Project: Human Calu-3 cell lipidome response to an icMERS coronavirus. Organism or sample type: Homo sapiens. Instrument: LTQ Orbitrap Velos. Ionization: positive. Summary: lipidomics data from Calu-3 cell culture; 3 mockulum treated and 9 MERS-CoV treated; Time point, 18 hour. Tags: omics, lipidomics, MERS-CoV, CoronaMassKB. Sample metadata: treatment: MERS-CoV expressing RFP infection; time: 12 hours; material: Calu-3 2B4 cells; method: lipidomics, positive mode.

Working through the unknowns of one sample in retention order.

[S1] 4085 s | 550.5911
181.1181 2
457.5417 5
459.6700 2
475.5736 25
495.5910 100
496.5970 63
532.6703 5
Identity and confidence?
Best ion formula, uncertain: C37H76NO+. A better scan would help confirm this.

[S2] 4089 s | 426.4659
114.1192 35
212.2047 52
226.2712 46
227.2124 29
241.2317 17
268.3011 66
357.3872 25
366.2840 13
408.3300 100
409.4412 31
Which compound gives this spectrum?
The ion is C28H60NO+. A better scan would help confirm this. Some main peaks are unassigned, so the spectrum may be mixed.

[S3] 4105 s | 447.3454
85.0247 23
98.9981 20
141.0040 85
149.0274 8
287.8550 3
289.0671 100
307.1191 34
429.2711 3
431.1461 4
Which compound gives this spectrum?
Best ion formula, uncertain: C28H47O4+. A better scan would help confirm this. Some main peaks are unassigned, so the spectrum may be mixed.
